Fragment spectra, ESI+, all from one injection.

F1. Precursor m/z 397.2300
60.0813:5[C3H10N+] 81.0701:5[C6H9+] 84.0810:100[C5H10N+] 85.0286:16[C4H5O2+] 93.0700:5[C7H9+] 95.0857:7[C7H11+] 107.0857:5[C8H11+] 109.1013:4[C8H13+] 129.1023:58[C6H13N2O+] 130.0864:46[C6H12NO2+] 147.1170:5[C11H15+] 165.1276:12[C11H17O+] 173.0924:8[C7H13N2O3+] 209.1175:22[C12H17O3+ loss of C8H16N2O3] 251.1277:6[C14H19O4+ loss of C6H14N2O2] 316.1911:7[C19H26NO3+ loss of CH7NO3] 379.2233:24[C20H31N2O5+ loss of H2O] 397.2339:9[C20H33N2O6+ (precursor)]
What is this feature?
Likely formula C20H32N2O6 ([M+H]+, ion C20H33N2O6+). tR 213 s.

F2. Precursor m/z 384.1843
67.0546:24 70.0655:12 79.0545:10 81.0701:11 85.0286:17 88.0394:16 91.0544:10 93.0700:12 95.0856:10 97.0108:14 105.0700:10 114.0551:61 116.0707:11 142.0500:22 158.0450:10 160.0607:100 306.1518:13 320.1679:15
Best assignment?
Candidate ion formulas, none certain: C19H30NO5S+ (score 0.76, explains 100%). The first would be C19H29NO5S as [M+H]+. Assuming C19H30NO5S+: fragments: 320.1679 C18H26NO2S+, 306.1518 C17H24NO2S+, 160.0607 C6H10NO4+, 158.0450 C6H8NO4+, 142.0500 C6H8NO3+, 116.0707 C5H10NO2+, 114.0551 C5H8NO2+, 105.0700 C8H9+, 97.0108 C5H5S+, 95.0856 C7H11+, 93.0700 C7H9+, 91.0544 C7H7+, 88.0394 C3H6NO2+, 85.0286 C4H5O2+, 81.0701 C6H9+, 79.0545 C6H7+, 70.0655 C4H8N+, 67.0546 C5H7+. Mass differences fit CH2O2 + H2O to 320.1679. tR 213 s.

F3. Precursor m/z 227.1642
67.0546:36[C5H7+ loss of C8H16O3] 71.0859:29[C5H11+ loss of C8H12O3] 81.0701:66[C6H9+ loss of C7H14O3] 93.0700:37[C7H9+ loss of C6H14O3] 95.0857:44[C7H11+ loss of C6H12O3] 99.0806:27[C6H11O+ loss of C7H12O2] 101.0235:48[C4H5O3+ loss of C9H18] 107.0857:33[C8H11+ loss of C5H12O3] 109.1014:58[C8H13+ loss of C5H10O3] 119.0857:46[C9H11+ loss of C4H12O3] 123.1169:96[C9H15+ loss of C4H8O3] 135.1169:88[C10H15+ loss of C3H8O3] 140.1435:27 149.1327:49[C11H17+ loss of C2H6O3] 153.1276:24[C10H17O+ loss of C3H6O2] 159.1171:55[C12H15+ loss of CH8O3] 177.1276:100[C12H17O+ loss of CH6O2] 195.1381:50[C12H19O2+ loss of CH4O]
Annotation?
Likely formula C13H22O3 ([M+H]+, ion C13H23O3+). tR 213 s.

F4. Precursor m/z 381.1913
67.0547:76[C5H7+] 69.0703:62[C5H9+] 81.0701:99[C6H9+] 93.0700:87[C7H9+] 95.0856:65[C7H11+] 105.0700:61[C8H9+] 107.0856:76[C8H11+] 119.0856:100[C9H11+] 121.1012:62[C9H13+] 131.0856:79[C10H11+] 133.1013:94[C10H13+] 143.0858:57[C11H11+] 145.1013:73[C11H13+] 157.1014:71[C12H13+] 173.0963:58[C12H13O+] 175.1120:63[C12H15O+] 265.1549:81 283.1653:57
What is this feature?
Likely formula C20H28O7 ([M+H]+, ion C20H29O7+). tR 215 s.

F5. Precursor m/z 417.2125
67.0546:66[C5H7+] 69.0702:37[C5H9+] 81.0701:94[C6H9+] 93.0700:59[C7H9+] 95.0856:100[C7H11+] 107.0856:57[C8H11+] 109.1013:63[C8H13+] 119.0856:49[C9H11+] 121.1013:66[C9H13+] 131.0856:46[C10H11+] 133.1012:52[C10H13+] 145.1013:44[C11H13+] 157.1013:35[C12H13+] 175.1120:35[C12H15O+] 187.1482:49[C14H19+] 223.1693:50[C14H23O2+ loss of C6H10O7] 345.1701:34[C20H25O5+ loss of H8O4] 363.1806:64[C20H27O6+ loss of 3 H2O]
Which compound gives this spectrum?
Likely formula C20H32O9 ([M+H]+, ion C20H33O9+). tR 216 s.

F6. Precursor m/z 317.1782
81.0701:18[C6H9+] 93.0700:20[C7H9+] 95.0856:15[C7H11+] 105.0700:20[C8H9+] 107.0857:17[C8H11+] 119.0856:30[C9H11+ loss of C7H18O4S] 130.0500:19 133.1012:16[C10H13+ loss of C6H16O4S] 135.0805:17[C9H11O+ loss of C7H18O3S] 147.0806:22[C10H11O+ loss of C6H18O3S] 159.1170:21[C12H15+ loss of C4H14O4S] 161.1327:100[C12H17+ loss of C4H12O4S] 164.0707:16 175.1483:30[C13H19+ loss of C3H10O4S] 185.1326:41[C14H17+ loss of C2H12O4S] 203.1433:95[C14H19O+ loss of C2H10O3S] 235.1694:54[C15H23O2+ loss of CH6O2S] 317.1781:15[C16H29O4S+ (precursor)]
Annotation?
Best ion formula, uncertain: C16H29O4S+. May be an in-source fragment. tR 216 s.

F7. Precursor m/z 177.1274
67.0547:14[C5H7+ loss of C7H10O] 79.0545:16[C6H7+ loss of C6H10O] 81.0701:25[C6H9+ loss of C6H8O] 91.0544:21[C7H7+ loss of C5H10O] 93.0700:33[C7H9+ loss of C5H8O] 95.0857:12[C7H11+ loss of C5H6O] 107.0856:14[C8H11+ loss of C4H6O] 117.0700:21[C9H9+ loss of C3H8O] 119.0493:17[C8H7O+ loss of C4H10] 121.1013:18[C9H13+ loss of C3H4O] 130.0653:70 131.0690:27 131.0855:30[C10H11+ loss of C2H6O] 133.1013:43[C10H13+ loss of C2H4O] 135.1170:15[C10H15+ loss of C2H2O] 149.1326:11[C11H17+ loss of CO] 159.1171:65[C12H15+ loss of H2O] 177.1275:100[C12H17O+ (precursor)]
Annotation?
Ion formula C12H17O+; adduct and structure open. May be an in-source fragment. tR 216 s.

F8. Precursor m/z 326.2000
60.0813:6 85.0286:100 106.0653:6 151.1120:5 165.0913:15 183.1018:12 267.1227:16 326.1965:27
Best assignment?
By mass alone: 106.0653 C7H8N+, 85.0286 C4H5O2+, 60.0813 C3H10N+. Often a marker: 85.0286 (the acylcarnitine marker); isomers are possible. tR 218 s.

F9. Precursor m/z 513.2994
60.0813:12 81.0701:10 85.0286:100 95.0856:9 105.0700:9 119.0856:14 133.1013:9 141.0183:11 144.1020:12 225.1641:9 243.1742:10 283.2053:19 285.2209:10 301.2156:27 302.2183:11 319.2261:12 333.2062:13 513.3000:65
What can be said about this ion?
Candidate ion formulas, none certain: C26H45N2O6S+ (score 0.32, explains 95%). By mass alone: 133.1013 C10H13+, 119.0856 C9H11+, 105.0700 C8H9+, 95.0856 C7H11+, 85.0286 C4H5O2+, 81.0701 C6H9+, 60.0813 C3H10N+. Often a marker: 85.0286 (the acylcarnitine marker); isomers are possible. tR 219 s.

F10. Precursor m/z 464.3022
76.0397:62[C2H6NO2+] 95.0856:25[C7H11+] 121.1014:20[C9H13+] 133.1014:20[C10H13+] 145.1014:21[C11H13+] 157.1015:22[C12H13+] 159.1171:22[C12H15+] 180.1022:33[C10H14NO2+] 209.1328:24[C16H17+] 211.1485:24[C16H19+] 227.1435:22[C16H19O+] 235.1698:24[C15H23O2+] 289.1407:47 317.2266:47[C24H29+ loss of C2H13NO6] 335.2372:100[C24H31O+ loss of C2H11NO5] 353.2482:42[C24H33O2+ loss of C2H9NO4] 410.2694:40[C26H36NO3+ loss of 3 H2O] 428.2803:40[C26H38NO4+ loss of 2 H2O]
Best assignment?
[M+H]+ of C26H41NO6; a weak lead is 7-oxo-glycodeoxycholate, CC(CCC(=O)NCC(=O)O)C1CCC2C3C(=O)CC4CC(O)CCC4(C)C3CC(O)C12C or something close to it. Likely class: Steroids and steroid derivatives. tR 219 s.
Ranked candidates for C26H41NO6 [M+H]+: 7-oxo-glycodeoxycholate, CC(CCC(=O)NCC(=O)O)C1CCC2C3C(=O)CC4CC(O)CCC4(C)C3CC(O)C12C, p=16% | not listed, p=84%

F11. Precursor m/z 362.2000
57.0704:9[C4H9+] 71.0859:9[C5H11+] 81.0702:15[C6H9+] 85.0287:17[C4H5O2+] 93.0700:10[C7H9+] 95.0856:12[C7H11+] 97.0108:14[C5H5S+] 111.0264:23[C6H7S+] 122.0271:17[C3H8NO2S+] 149.0963:9[C10H13O+] 181.1590:15[C12H21O+ loss of C5H11NO4S] 194.1907:13[C13H24N+ loss of C4H8O5S] 209.1361:58[C13H21S+ loss of C4H11NO5] 223.1698:13[C14H23O2+ loss of C3H9NO3S] 240.1960:33[C14H26NO2+ loss of C3H6O3S] 255.1417:14[C14H23O2S+ loss of C3H9NO3] 273.1517:9[C14H25O3S+ loss of C3H7NO2] 344.1895:100[C17H30NO4S+ loss of H2O]
Annotation?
Likely formula C17H31NO5S ([M+H]+, ion C17H32NO5S+). tR 220 s.

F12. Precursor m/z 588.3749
85.0286:9[C4H5O2+] 159.1170:5[C12H15+] 199.1483:4[C15H19+] 209.1328:7[C16H17+] 211.1484:4[C16H19+] 213.1640:8[C16H21+] 227.1435:7[C16H19O+] 317.2263:5[C24H29+] 319.2422:16[C24H31+] 335.2368:14 337.2527:26 355.2638:27 373.2743:9 499.3061:100[C30H43O6+ loss of H11NO4] 500.3094:13 517.3166:36[C30H45O7+ loss of H9NO3] 518.3212:4 535.3271:5[C30H47O8+ loss of 2 H2O + NH3]
Annotation?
Tentatively CC(CCC(=O)OCC(=O)C(O)C(O)C(O)CO)C1CCC2C3C(O)CC4CC(O)CCC4(C)C3CC(O)C12C (C30H50O10, [M+NH4]+). Likely class: Steroids and steroid derivatives. tR 221 s.
Ranked candidates for C30H50O10 [M+NH4]+: CC(CCC(=O)OCC(=O)C(O)C(O)C(O)CO)C1CCC2C3C(O)CC4CC(O)CCC4(C)C3CC(O)C12C, p=53% | beta-galactosyl-cholate, CC(CCC(=O)OC1OC(CO)C(O)C(O)C1O)C1CCC2C3C(O)CC4CC(O)CCC4(C)C3CC(O)C12C, p=4% | not listed, p=43%

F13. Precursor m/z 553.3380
85.0286:19[C4H5O2+] 95.0856:6[C7H11+] 107.0857:8[C8H11+] 145.1013:6[C11H13+] 147.1170:6[C11H15+] 159.1171:9[C12H15+] 199.1481:7[C15H19+] 209.1328:12[C16H17+] 211.1485:8[C16H19+] 213.1640:14[C16H21+] 227.1436:10[C16H19O+] 319.2421:22 335.2369:17 337.2526:36 355.2637:24[C24H35O2+ loss of C6H14O7] 499.3059:100[C30H43O6+ loss of 3 H2O] 500.3090:10 517.3159:15[C30H45O7+ loss of 2 H2O]
Identity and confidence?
[M+H-H2O]+ of C30H50O10; probably CC(CCC(=O)OCC(=O)C(O)C(O)C(O)CO)C1CCC2C3C(O)CC4CC(O)CCC4(C)C3CC(O)C12C or a near isomer. Likely class: Steroids and steroid derivatives. tR 221 s.
Ranked candidates for C30H50O10 [M+H-H2O]+: CC(CCC(=O)OCC(=O)C(O)C(O)C(O)CO)C1CCC2C3C(O)CC4CC(O)CCC4(C)C3CC(O)C12C, p=47% | CC(CCC(=O)OC(C(=O)CO)C(O)C(O)CO)C1CCC2C3C(O)CC4CC(O)CCC4(C)C3CC(O)C12C, p=11% | not listed, p=42%

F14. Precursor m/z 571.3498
81.0701:9[C6H9+] 85.0286:39[C4H5O2+] 97.0286:8[C5H5O2+] 107.0857:9[C8H11+] 159.1171:9[C12H15+] 197.0810:31[C10H13O4+] 199.1484:8[C15H19+] 209.1328:11[C16H17+] 213.1640:13[C16H21+] 227.1436:9[C16H19O+] 319.2422:19 335.2371:11 337.2529:32 355.2638:45 373.2747:11[C24H37O3+ loss of C6H14O7] 499.3060:100[C30H43O6+ loss of H8O4] 500.3097:14 517.3162:24[C30H45O7+ loss of 3 H2O]
Identity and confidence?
[M+H]+ of C30H50O10; probably CC(CCC(=O)OCC(=O)C(O)C(O)C(O)CO)C1CCC2C3C(O)CC4CC(O)CCC4(C)C3CC(O)C12C or a near isomer. Likely class: Steroids and steroid derivatives. tR 221 s.

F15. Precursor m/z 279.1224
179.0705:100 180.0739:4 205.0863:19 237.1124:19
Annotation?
Candidate ion formulas, none certain: C15H19O5+ (score 0.74, explains 83%). The first would be C15H18O5 as [M+H]+. Assuming C15H19O5+: assigned ions: 237.1124 C13H17O4+, 205.0863 C12H13O3+, 179.0705 C10H11O3+. Mass differences fit C2H2O to 237.1124. tR 221 s.

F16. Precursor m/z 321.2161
69.0703:4[C5H9+] 83.0858:6[C6H11+] 118.0323:5 126.0916:7[C7H12NO+ loss of C11H17NO2] 136.1122:32[C9H14N+ loss of C9H15NO3] 139.1119:5[C9H15O+ loss of C9H14N2O2] 146.0272:4 149.0963:7[C10H13O+ loss of C8H16N2O2] 178.1227:8[C11H16NO+ loss of C7H13NO2] 196.1335:100[C11H18NO2+ loss of C7H11NO] 197.1368:5 261.1963:17[C16H25N2O+ loss of C2H4O2] 321.2175:10[C18H29N2O3+ (precursor)]
Best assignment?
Best ion formula, uncertain: C18H29N2O3+. tR 223 s.

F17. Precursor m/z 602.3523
85.0286:8[C4H5O2+] 107.0857:8[C8H11+] 159.1171:9[C12H15+] 209.1329:11[C16H17+] 211.1484:7[C16H19+] 213.1640:12[C16H21+] 227.1436:9[C16H19O+] 319.2422:21[C24H31+] 335.2370:14 337.2527:31 355.2638:37 373.2745:13[C24H37O3+] 495.2746:15 513.2852:100[C30H41O7+ loss of H11NO4] 514.2885:13 531.2959:67[C30H43O8+ loss of H9NO3] 532.2994:10 549.3063:8[C30H45O9+ loss of 2 H2O + NH3]
Which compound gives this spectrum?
[M+NH4]+ of C30H48O11; a weak lead is choloyl-24-O-(beta-glucuronate), CC(CCC(=O)OC1OC(C(=O)O)C(O)C(O)C1O)C1CCC2C3C(O)CC4CC(O)CCC4(C)C3CC(O)C12C or something close to it. Likely class: Steroids and steroid derivatives. tR 225 s.
Ranked candidates for C30H48O11 [M+NH4]+: choloyl-24-O-(beta-glucuronate), CC(CCC(=O)OC1OC(C(=O)O)C(O)C(O)C1O)C1CCC2C3C(O)CC4CC(O)CCC4(C)C3CC(O)C12C, p=16% | Cholic acid glucuronide, CC(CCC(=O)O)C1CCC2C3C(O)CC4CC(OC5OC(C(=O)O)C(O)C(O)C5O)CCC4(C)C3CC(O)C12C, p=5% | not listed, p=79%

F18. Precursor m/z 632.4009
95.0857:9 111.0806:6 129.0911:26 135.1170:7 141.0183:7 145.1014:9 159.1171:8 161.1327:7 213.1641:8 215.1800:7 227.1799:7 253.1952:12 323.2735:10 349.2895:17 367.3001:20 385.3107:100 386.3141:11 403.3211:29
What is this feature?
Likely formula C32H54O11 ([M+NH4]+, ion C32H58NO11+). tR 226 s.

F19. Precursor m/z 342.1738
60.0813:5[C3H10N+] 85.0286:100[C4H5O2+] 181.0684:23[C10H13OS+ loss of C7H15NO3] 199.0789:51[C10H15O2S+ loss of C7H13NO2] 283.0998:30[C14H19O4S+ loss of C3H9N] 342.1739:35[C17H28NO4S+ (precursor)]
What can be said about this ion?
Best ion formula, uncertain: C17H28NO4S+. This spectrum alone may not be enough to confirm it. tR 227 s.

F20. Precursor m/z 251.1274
72.0812:37 81.0701:9[C6H9+ loss of C8H10O4] 91.0543:16[C7H7+ loss of C7H12O4] 93.0700:7[C7H9+ loss of C7H10O4] 95.0856:30[C7H11+ loss of C7H8O4] 109.1013:9[C8H13+ loss of C6H6O4] 121.1013:8[C9H13+ loss of C5H6O4] 132.1020:14 135.1170:6[C10H15+ loss of C4H4O4] 149.0600:11[C9H9O2+ loss of C5H10O2] 149.0962:6[C10H13O+ loss of C4H6O3] 153.0548:8[C8H9O3+ loss of C6H10O] 159.1171:11[C12H15+ loss of C2H4O4] 169.0863:8[C9H13O3+ loss of C5H6O] 173.1327:7[C13H17+ loss of CH2O4] 190.1227:10 209.1175:100[C12H17O3+ loss of C2H2O] 233.1174:5[C14H17O3+ loss of H2O]
What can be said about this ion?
Best ion formula, uncertain: C14H19O4+. This scan alone may not settle the call. tR 228 s.
Ranked candidates: CCCCCc1oc(CCC(=O)O)c(C(=O)O)c1C as [M+H-H2O]+, p=17% | CC(=O)OC(C)=C1COC2(C)C=C(C)C(=O)CC12 as [M+H]+, p=3% | not listed, p=80%

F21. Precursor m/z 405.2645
95.0856:11[C7H11+] 97.0649:65[C6H9O+] 119.0857:12[C9H11+] 121.0649:13[C8H9O+] 145.1013:13[C11H13+] 183.1170:11[C14H15+] 185.1325:11[C14H17+] 209.1328:57[C16H17+ loss of C8H20O5] 227.1433:24[C16H19O+ loss of C8H18O4] 241.1589:20[C17H21O+ loss of C7H16O4] 268.1820:27[C19H24O+•] 311.2002:14[C21H27O2+ loss of C3H10O3] 333.2213:31[C24H29O+ loss of H8O4] 351.2324:44[C24H31O2+ loss of 3 H2O] 369.2429:100[C24H33O3+ loss of 2 H2O] 370.2462:11 387.2535:11[C24H35O4+ loss of H2O] 405.2644:70[C24H37O5+ (precursor)]
What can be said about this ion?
[M+H]+ of C24H36O5; a weak lead is 7alpha,12alpha-dihydroxy-3-oxochol-4-en-24-oate, CC(CCC(=O)O)C1CCC2C3C(O)CC4=CC(=O)CCC4(C)C3CC(O)C12C or something close to it. Likely class: Steroids and steroid derivatives. tR 228 s.
Ranked candidates for C24H36O5 [M+H]+: 7alpha,12alpha-dihydroxy-3-oxochol-4-en-24-oate, CC(CCC(=O)O)C1CCC2C3C(O)CC4=CC(=O)CCC4(C)C3CC(O)C12C, p=36% | 3alpha,12alpha-Dihydroxy-6-oxo-5beta-chol-7-en-24-oic Acid, CC(CCC(=O)O)C1CCC2C3=CC(=O)C4CC(O)CCC4(C)C3CC(O)C21C, p=12% | not listed, p=52%

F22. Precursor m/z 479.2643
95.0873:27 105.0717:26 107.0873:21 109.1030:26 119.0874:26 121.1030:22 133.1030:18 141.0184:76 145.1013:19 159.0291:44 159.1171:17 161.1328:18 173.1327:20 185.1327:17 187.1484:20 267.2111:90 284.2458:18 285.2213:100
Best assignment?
By mass alone: 173.1327 C13H17+, 161.1328 C12H17+, 159.1171 C12H15+, 145.1013 C11H13+. tR 229 s.

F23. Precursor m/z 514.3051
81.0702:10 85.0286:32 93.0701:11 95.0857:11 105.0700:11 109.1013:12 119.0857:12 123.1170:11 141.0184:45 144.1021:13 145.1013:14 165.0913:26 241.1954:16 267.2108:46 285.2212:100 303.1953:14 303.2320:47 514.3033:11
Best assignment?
By mass alone: 145.1013 C11H13+, 123.1170 C9H15+, 119.0857 C9H11+, 109.1013 C8H13+, 105.0700 C8H9+, 95.0857 C7H11+, 93.0701 C7H9+, 85.0286 C4H5O2+, 81.0702 C6H9+. tR 230 s.

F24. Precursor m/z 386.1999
67.0547:8[C5H7+] 69.0703:35[C5H9+] 70.0655:11[C4H8N+] 81.0701:9[C6H9+] 85.0286:12[C4H5O2+] 88.0395:21[C3H6NO2+] 93.0700:8[C7H9+] 97.0108:11[C5H5S+] 114.0551:50[C5H8NO2+] 116.0707:9[C5H10NO2+] 123.0264:13[C7H7S+] 142.0501:22[C6H8NO3+] 158.0450:10[C6H8NO4+] 160.0607:100[C6H10NO4+] 262.1623:12[C16H24NS+ loss of C3H8O5] 308.1675:28[C17H26NO2S+ loss of C2H6O3] 322.1835:31[C18H28NO2S+ loss of CH2O2 + H2O] 368.1897:12[C19H30NO4S+ loss of H2O]
Annotation?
Best ion formula, uncertain: C19H32NO5S+. tR 230 s.

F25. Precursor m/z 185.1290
69.0703:23[C5H9+ loss of C4H8N2O2] 81.0701:6[C6H9+ loss of C3H8N2O2] 83.0857:11[C6H11+ loss of C3H6N2O2] 93.0700:7[C7H9+ loss of C2H8N2O2] 95.0856:8[C7H11+ loss of C2H6N2O2] 97.0649:7[C6H9O+ loss of C3H8N2O] 98.0602:7[C5H8NO+ loss of C4H9NO] 100.0758:7[C5H10NO+ loss of C4H7NO] 107.0856:9[C8H11+ loss of CH6N2O2] 111.0806:5[C7H11O+ loss of C2H6N2O] 125.1075:24[C7H13N2+ loss of C2H4O2] 126.0915:100[C7H12NO+ loss of C2H5NO] 135.1169:15 143.1181:12[C7H15N2O+ loss of C2H2O] 153.1276:18 185.1289:18[C9H17N2O2+ (precursor)]
Annotation?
Likely formula C9H16N2O2 ([M+H]+, ion C9H17N2O2+). tR 231 s.
Ranked candidates for C9H16N2O2 [M+H]+: N-[3-(2-oxopyrrolidin-1-yl)propyl]acetamide, CC(=O)NCCCN1CCCC1=O, p=46% | not listed, p=54%

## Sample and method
Source: Homo sapiens
Mass spectrometer: Q Exactive
Clinical group: healthy
Extract: methanol
Method: C18 positive ESI, Q Exactive
Material: urine
Title: Amerindians UrbanizationGradient
Accession: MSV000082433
